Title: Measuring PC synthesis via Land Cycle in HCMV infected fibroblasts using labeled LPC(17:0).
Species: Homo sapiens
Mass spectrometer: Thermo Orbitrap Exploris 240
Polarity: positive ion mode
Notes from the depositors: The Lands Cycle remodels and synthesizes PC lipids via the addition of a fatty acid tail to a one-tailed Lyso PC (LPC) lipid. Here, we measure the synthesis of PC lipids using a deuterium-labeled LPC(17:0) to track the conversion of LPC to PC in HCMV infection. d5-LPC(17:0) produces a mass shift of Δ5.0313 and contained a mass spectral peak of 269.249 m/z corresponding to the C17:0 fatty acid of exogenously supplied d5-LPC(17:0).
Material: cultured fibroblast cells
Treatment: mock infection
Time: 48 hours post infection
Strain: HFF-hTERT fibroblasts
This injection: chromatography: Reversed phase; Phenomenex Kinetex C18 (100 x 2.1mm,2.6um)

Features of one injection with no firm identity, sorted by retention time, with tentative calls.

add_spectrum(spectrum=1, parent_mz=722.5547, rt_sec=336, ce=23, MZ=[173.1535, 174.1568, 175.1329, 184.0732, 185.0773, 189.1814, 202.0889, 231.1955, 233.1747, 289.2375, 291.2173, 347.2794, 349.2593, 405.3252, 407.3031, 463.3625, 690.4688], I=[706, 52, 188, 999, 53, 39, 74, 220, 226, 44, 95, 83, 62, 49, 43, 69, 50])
Likely multiply charged ion. This ion alone may not settle the call. Confidence 0.90.

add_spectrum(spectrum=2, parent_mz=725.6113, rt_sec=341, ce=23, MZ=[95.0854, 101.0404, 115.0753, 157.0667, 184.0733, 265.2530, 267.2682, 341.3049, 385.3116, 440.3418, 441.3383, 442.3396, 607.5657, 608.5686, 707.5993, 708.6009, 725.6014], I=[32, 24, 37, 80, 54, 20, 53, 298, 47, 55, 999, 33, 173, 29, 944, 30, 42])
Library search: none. Tentative formulas, best first: C44H85O5S+ (73% of fragment height). Precursor loses H2O to 707.5993.

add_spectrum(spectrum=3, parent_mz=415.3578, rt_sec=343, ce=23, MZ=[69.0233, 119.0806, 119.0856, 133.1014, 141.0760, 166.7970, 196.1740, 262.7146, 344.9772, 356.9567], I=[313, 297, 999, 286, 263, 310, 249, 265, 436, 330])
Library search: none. Formula: undetermined.
